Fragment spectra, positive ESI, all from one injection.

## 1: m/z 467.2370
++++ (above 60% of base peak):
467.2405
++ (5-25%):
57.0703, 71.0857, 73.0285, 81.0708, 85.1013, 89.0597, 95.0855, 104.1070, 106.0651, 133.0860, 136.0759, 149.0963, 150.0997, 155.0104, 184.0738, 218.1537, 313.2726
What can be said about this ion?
Small ions: 106.0651 C7H8N+, 104.1070 C5H14NO+, 95.0855 C7H11+, 89.0597 C4H9O2+, 85.1013 C6H13+, 81.0708 C6H9+, 73.0285 C3H5O2+, 71.0857 C5H11+, 57.0703 C4H9+. Possible markers: 104.1070 (choline), 89.0597 (polyethylene glycol unit). Formula: undetermined. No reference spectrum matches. Observed at 5.5 min.

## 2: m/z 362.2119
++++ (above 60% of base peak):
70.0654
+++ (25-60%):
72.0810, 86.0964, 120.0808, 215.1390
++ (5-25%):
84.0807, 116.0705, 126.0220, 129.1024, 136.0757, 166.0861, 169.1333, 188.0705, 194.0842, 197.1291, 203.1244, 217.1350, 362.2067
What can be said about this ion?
Tentative composition C16H32N3O4S+. A better scan would help confirm this. Confidence 0.73. Observed at 2.5 min.
Peak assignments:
  70.0654 C4H8N+
  72.0810 C4H10N+
  84.0807 C5H10N+
  86.0964 C5H12N+
  116.0705 C5H10NO2+
  120.0808 C8H10N+
  126.0220 C2H8NO3S+
  129.1024 C6H13N2O+
  136.0757 C8H10NO+
  166.0861 C9H12NO2+ (loss of C7H20N2O2S)
  169.1333 C9H17N2O+ (loss of C7H15NO3S)
  188.0705 C11H10NO2+ (loss of C5H22N2O2S)
  194.0842 C7H16NO3S+ (loss of C9H16N2O)
  197.1291 C10H17N2O2+ (loss of C6H15NO2S)
  215.1390 C10H19N2O3+ (loss of C6H13NOS)
  217.1350 C13H17N2O+ (loss of C3H15NO3S)
  362.2067 C16H32N3O4S+ precursor
Ranked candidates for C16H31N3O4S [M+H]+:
  Met-Ile-Val, CCC(C)C(NC(=O)C(N)CCSC)C(=O)NC(C(=O)O)C(C)C: 7%
  Met-Leu-Val, CSCCC(N)C(=O)NC(CC(C)C)C(=O)NC(C(=O)O)C(C)C: 6%
  something else: 87%

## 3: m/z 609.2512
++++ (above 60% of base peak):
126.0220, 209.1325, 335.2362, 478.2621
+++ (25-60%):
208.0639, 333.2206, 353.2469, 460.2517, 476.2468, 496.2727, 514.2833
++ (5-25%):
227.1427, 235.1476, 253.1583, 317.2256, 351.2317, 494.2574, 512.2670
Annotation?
Ion C26H45N2O10S2+, likely [M+NH4]+ of C26H41NO10S2; structure open. Class: Steroids and steroid derivatives. Confidence 0.85. Observed at 3.0 min.
Peak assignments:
  126.0220 C2H8NO3S+
  208.0639 C7H14NO4S+
  227.1427 C16H19O+
  494.2574 C23H44NO6S2+ (loss of C3HNO4)
  512.2670 C26H42NO7S+ (loss of H3NO3S)
  514.2833 C26H44NO7S+ (loss of HNO3S)

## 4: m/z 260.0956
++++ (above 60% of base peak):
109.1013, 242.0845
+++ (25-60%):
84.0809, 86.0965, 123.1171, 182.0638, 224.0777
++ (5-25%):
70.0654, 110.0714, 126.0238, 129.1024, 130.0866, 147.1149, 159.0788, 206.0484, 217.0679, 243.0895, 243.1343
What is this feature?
Neutral losses: H2O to 242.0845. Small ions: 123.1171 C9H15+, 109.1013 C8H13+, 86.0965 C5H12N+, 84.0809 C5H10N+, 70.0654 C4H8N+. Possible markers: 86.0965 (leucine or isoleucine immonium), 84.0809 (lysine or pipecolate immonium), 70.0654 (proline immonium). Candidate ion formulas, none certain: C11H18NO4S+, score 0.19. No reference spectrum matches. Observed at 1.6 min.

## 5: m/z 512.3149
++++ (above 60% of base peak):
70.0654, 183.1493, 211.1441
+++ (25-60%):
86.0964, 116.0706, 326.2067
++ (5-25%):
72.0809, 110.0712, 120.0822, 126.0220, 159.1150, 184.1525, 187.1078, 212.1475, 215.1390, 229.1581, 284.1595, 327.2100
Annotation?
Small ions: 116.0706 C5H10NO2+, 86.0964 C5H12N+, 72.0809 C4H10N+, 70.0654 C4H8N+. Possible markers: 86.0964 (leucine or isoleucine immonium), 70.0654 (proline immonium). Formula: undetermined. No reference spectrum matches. Observed at 2.5 min.

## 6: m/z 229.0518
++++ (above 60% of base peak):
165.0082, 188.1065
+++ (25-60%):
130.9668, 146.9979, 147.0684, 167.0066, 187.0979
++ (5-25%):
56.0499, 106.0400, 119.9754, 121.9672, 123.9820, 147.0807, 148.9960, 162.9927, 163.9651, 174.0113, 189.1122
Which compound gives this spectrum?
Formula: undetermined. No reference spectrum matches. Observed at 6.2 min.

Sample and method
Organism: Mus musculus
Instrument: Q-Exactive
Preparation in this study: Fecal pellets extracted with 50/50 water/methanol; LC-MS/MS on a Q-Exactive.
Extract: 50/50 water/methanol
Dose: 4 weeks
Setting: In chamber
Material: feces
Time: collection 8
Genotype: LDLR knockout
Medium: high-fat diet
Cage: 9
Treatment: intermittent hypoxia (IHH)
Latitude and longitude as deposited: 32.84 N, 117.26 W
Dataset: Mouse Fecal Metabolites
